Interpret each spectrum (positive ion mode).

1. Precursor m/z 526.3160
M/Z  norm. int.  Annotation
104.107  100  C5H14NO+
184.073  95  C5H15NO4P+
341.304  83  C21H41O3+
184.889  73
88.040  64  C3H6NO2+
86.097  55  C5H12N+
57.071  32  C4H9+
106.050  29  C3H8NO3+
125.000  29  C2H6O4P+
98.984  28  H4O4P+
320.863  27
155.010  27  C3H8O5P+
60.045  26  C2H6NO+
524.371  23
252.876  23
60.081  20  C3H10N+
342.308  19
95.086  17  C7H11+
71.086  17  C5H11+
421.270  15
81.070  13  C6H9+
85.102  13  C6H13+
124.938  10
465.234  9
354.300  9  C21H40NO3+
67.055  9  C5H7+
105.111  9
70.066  9  C4H8N+
Assignment: A weak lead: LPS 18:0, C24H48NO9P, [M+H]+. It comes off at 5.7 min.

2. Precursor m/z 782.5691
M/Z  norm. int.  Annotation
86.097  100  C5H12N+
146.982  83  C2H5NaO4P+
184.073  74
57.071  24  C4H9+
71.074  18
125.000  17
95.086  17  C7H11+
71.086  17  C5H11+
67.055  17  C5H7+
81.070  17  C6H9+
599.493  14
69.070  13  C5H9+
55.055  13  C4H7+
723.486  12
722.548  10  C40H78NNaO6P+
782.563  10  precursor
85.102  10  C6H13+
83.086  9  C6H11+
93.070  7  C7H9+
109.101  7  C8H13+
70.066  7  C4H8N+
600.499  6
79.055  6  C6H7+
598.557  6
56.050  5  C3H6N+
97.102  5  C7H13+
601.513  5
60.081  5  C3H10N+
Assignment: Ion C42H82NNaO8P+, likely [M+Na]+ of C42H82NO8P; structure open. It comes off at 5.7 min.

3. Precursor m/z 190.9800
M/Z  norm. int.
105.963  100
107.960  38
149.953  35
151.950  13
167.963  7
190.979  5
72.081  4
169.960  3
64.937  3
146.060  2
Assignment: Likely inorganic or metal-containing ion. It comes off at 6.0 min.

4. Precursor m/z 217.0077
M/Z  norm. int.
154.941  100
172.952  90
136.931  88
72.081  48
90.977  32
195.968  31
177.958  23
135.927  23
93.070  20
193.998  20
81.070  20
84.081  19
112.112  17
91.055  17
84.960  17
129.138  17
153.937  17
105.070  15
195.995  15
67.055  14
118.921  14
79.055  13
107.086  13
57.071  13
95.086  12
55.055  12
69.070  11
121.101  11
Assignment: Likely inorganic or metal-containing ion. This scan alone may not settle the call. It comes off at 5.9 min.

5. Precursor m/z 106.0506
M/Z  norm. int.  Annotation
60.045  100  C2H6NO+
104.107  20
58.066  19
88.040  15  C3H6NO2+
79.055  11
60.081  7
63.929  6
87.044  6
85.007  5
106.050  4  precursor
60.958  4
65.926  3
61.011  3
103.055  3
89.042  3
80.050  3
91.055  2
61.048  2
104.071  2
70.029  2
96.045  2
86.060  2
81.015  2
95.050  2
Assignment: Tentatively SERINE, NC(CO)C(=O)O (C3H7NO3, [M+H]+). It comes off at 6.0 min.
Structure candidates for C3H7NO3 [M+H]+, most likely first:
SERINE, NC(CO)C(=O)O, p=60%
something else, p=40%

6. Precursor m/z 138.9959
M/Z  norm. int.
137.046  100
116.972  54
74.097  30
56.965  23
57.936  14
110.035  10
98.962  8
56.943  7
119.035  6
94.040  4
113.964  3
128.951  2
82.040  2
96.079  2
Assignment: Likely inorganic or metal-containing ion. This scan alone may not settle the call. It comes off at 6.0 min.

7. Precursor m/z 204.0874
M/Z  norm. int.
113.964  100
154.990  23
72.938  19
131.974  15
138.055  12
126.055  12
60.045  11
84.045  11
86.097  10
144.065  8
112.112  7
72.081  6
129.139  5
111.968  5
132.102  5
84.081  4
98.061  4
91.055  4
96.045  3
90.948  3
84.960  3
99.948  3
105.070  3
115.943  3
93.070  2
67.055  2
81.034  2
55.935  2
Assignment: Tentative composition C8H14NO5+. This scan alone may not settle the call. Much of the strong signal is not assigned to this ion. It comes off at 5.9 min.

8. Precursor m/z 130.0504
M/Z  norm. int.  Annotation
84.045  100  C4H6NO+
86.097  50
84.081  15
130.050  13  precursor
82.066  7
85.048  5
56.050  4
69.070  3
128.070  3
Assignment: [M+H]+ of C5H7NO3; probably Pyroglutamic acid, O=C1CCC(C(=O)O)N1 or a near isomer. Likely class: Carboxylic acids and derivatives. It comes off at 5.9 min.
Structure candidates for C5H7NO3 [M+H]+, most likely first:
Pyroglutamic acid, O=C1CCC(C(=O)O)N1, p=44%
4-hydroxy-2,3-dihydro-1H-pyrrole-2-carboxylic acid, O=C(O)C1CC(O)=CN1, p=3%
something else, p=53%

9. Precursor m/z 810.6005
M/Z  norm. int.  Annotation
184.073  100  C5H15NO4P+
86.097  61  C5H12N+
70.066  31  C4H8N+
84.081  21  C5H10N+
125.000  20  C2H6O4P+
146.982  12
129.102  11
72.081  10  C4H10N+
84.045  8  C4H6NO+
110.072  8
71.073  7
120.081  5  C8H10N+
60.081  5  C3H10N+
81.070  5  C6H9+
95.086  4  C7H11+
69.070  4  C5H9+
67.055  4
627.524  4
57.071  4
207.998  4
98.985  3
71.086  3
750.583  3
185.077  3
102.055  3
79.055  2
83.086  2
87.100  2
Assignment: Ion C46H85NO8P+, likely [M+H]+ of C46H84NO8P; structure open. Likely class: Glycerophospholipids. It comes off at 5.9 min.

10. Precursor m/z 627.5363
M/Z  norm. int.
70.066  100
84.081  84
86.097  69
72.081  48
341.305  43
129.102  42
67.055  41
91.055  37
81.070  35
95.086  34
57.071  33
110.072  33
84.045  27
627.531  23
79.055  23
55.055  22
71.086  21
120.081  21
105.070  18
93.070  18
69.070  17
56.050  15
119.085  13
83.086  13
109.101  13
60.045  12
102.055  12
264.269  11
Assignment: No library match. Formula: undetermined. Fragments with one fitting formula: 120.081 C8H10N+, 119.085 C9H11+, 110.072 C5H8N3+, 109.101 C8H13+, 105.070 C8H9+, 102.055 C4H8NO2+, 95.086 C7H11+, 93.070 C7H9+, 91.055 C7H7+, 86.097 C5H12N+, 84.081 C5H10N+, 84.045 C4H6NO+, 83.086 C6H11+, 81.070 C6H9+, 79.055 C6H7+, 72.081 C4H10N+, 71.086 C5H11+, 70.066 C4H8N+, 69.070 C5H9+, 67.055 C5H7+, 60.045 C2H6NO+, 57.071 C4H9+, 56.050 C3H6N+, 55.055 C4H7+. Often a marker: 120.081 (phenylalanine immonium), 110.072 (histidine immonium), 91.055 (benzyl or tropylium); isomers are possible. It comes off at 5.9 min.

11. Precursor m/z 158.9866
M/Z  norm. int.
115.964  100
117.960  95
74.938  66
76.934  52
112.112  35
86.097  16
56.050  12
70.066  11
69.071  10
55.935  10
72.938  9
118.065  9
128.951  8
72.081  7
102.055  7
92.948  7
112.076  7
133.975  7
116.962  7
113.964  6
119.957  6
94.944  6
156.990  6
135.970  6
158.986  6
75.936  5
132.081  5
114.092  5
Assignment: Likely inorganic or metal-containing ion. It comes off at 5.9 min.

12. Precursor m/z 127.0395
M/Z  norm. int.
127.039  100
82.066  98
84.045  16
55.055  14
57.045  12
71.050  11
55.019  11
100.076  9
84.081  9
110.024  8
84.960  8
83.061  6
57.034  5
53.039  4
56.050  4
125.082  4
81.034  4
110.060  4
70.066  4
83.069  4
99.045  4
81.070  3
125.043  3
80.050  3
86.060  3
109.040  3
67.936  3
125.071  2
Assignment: Tentative composition C6H7O3+. It comes off at 5.8 min.

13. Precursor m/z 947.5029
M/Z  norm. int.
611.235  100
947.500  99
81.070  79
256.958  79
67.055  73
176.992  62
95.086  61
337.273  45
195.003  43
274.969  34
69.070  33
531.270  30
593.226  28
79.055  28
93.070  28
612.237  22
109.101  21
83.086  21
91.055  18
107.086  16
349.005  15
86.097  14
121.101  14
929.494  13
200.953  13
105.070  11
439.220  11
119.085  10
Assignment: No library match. Formula: undetermined. Precursor loses H2O to 929.494. Fragments with one fitting formula: 121.101 C9H13+, 119.085 C9H11+, 109.101 C8H13+, 107.086 C8H11+, 105.070 C8H9+, 95.086 C7H11+, 93.070 C7H9+, 91.055 C7H7+, 86.097 C5H12N+, 83.086 C6H11+, 81.070 C6H9+, 79.055 C6H7+, 69.070 C5H9+, 67.055 C5H7+. Often a marker: 91.055 (benzyl or tropylium); isomers are possible. It comes off at 5.7 min.

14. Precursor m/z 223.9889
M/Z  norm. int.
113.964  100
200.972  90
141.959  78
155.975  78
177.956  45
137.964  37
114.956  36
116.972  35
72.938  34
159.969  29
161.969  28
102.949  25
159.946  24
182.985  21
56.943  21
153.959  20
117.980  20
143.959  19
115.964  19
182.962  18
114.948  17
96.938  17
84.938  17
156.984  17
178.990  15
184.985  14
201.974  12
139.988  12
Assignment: Likely inorganic or metal-containing ion. It comes off at 5.9 min.

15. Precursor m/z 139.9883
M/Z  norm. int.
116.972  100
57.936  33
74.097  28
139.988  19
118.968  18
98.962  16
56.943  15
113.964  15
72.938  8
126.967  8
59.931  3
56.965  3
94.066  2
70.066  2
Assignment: Likely inorganic or metal-containing ion. It comes off at 5.9 min.

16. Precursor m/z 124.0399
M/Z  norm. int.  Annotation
124.039  100  precursor
84.960  19
80.050  18  C5H6N+
96.045  10  C5H6NO+
78.034  4  C5H4N+
83.061  3
95.049  2
84.045  2
106.029  1  C6H4NO+
82.066  1
107.061  1
81.053  1
122.060  1
67.055  1
53.039  1  C4H5+
84.081  1
79.055  1
95.061  1
81.070  1
56.050  1
105.070  1
100.024  1
82.929  1
102.970  1
Assignment: Ion formula C6H6NO2+; adduct and structure open. Likely class: Pyridines and derivatives. It comes off at 5.9 min.

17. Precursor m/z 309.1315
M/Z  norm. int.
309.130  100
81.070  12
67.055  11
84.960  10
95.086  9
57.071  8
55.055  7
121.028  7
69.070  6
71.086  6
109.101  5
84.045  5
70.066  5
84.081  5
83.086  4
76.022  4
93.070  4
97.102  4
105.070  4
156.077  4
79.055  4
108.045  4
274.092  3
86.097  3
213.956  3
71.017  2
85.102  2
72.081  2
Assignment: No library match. Formula: undetermined. Fragments with one fitting formula: 156.077 C6H10N3O2+, 109.101 C8H13+, 108.045 C6H6NO+, 105.070 C8H9+, 97.102 C7H13+, 95.086 C7H11+, 93.070 C7H9+, 86.097 C5H12N+, 85.102 C6H13+, 84.081 C5H10N+, 84.045 C4H6NO+, 83.086 C6H11+, 81.070 C6H9+, 79.055 C6H7+, 72.081 C4H10N+, 71.086 C5H11+, 70.066 C4H8N+, 69.070 C5H9+, 67.055 C5H7+, 57.071 C4H9+, 55.055 C4H7+. Often a marker: 86.097 (leucine or isoleucine immonium), 84.081 (lysine or pipecolate immonium), 84.045 (glutamate or glutamine fragment); isomers are possible. It comes off at 5.9 min.

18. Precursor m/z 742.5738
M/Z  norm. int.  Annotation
184.073  100
86.097  69  C5H12N+
57.071  25  C4H9+
146.982  21  C2H5NaO4P+
125.000  19
71.086  18  C5H11+
683.497  13  C37H73NaO7P+
70.066  12  C4H8N+
85.102  11  C6H13+
264.269  10  C18H34N+
603.534  9
71.073  9
742.571  8  precursor
81.070  8  C6H9+
67.055  8  C5H7+
84.081  7  C5H10N+
95.086  7  C7H11+
57.034  7  C3H5O+
84.045  6  C4H6NO+
684.505  6
69.070  6  C5H9+
72.081  5  C4H10N+
126.055  5  C6H8NO2+
138.055  5  C7H8NO2+
60.081  5  C3H10N+
144.066  5  C6H10NO3+
56.050  5  C3H6N+
204.087  4
Assignment: Tentative composition C40H82NNaO7P+. It comes off at 5.8 min.

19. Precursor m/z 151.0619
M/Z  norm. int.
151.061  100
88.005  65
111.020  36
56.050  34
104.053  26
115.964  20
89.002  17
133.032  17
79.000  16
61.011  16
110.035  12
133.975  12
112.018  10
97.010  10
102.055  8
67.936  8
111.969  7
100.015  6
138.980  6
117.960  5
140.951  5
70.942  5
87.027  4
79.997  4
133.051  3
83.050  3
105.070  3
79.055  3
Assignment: Ion C6H7N4O+, likely [M+H]+ of C6H6N4O; structure open. It comes off at 5.8 min.

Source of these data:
Organism: Mus musculus
Mass spectrometer: Q Exactive Plus
Treatment: vehicle
Health: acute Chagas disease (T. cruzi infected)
Material: large intestine tissue
Intestine segment position: B
Time: 10 days of treatment
Study: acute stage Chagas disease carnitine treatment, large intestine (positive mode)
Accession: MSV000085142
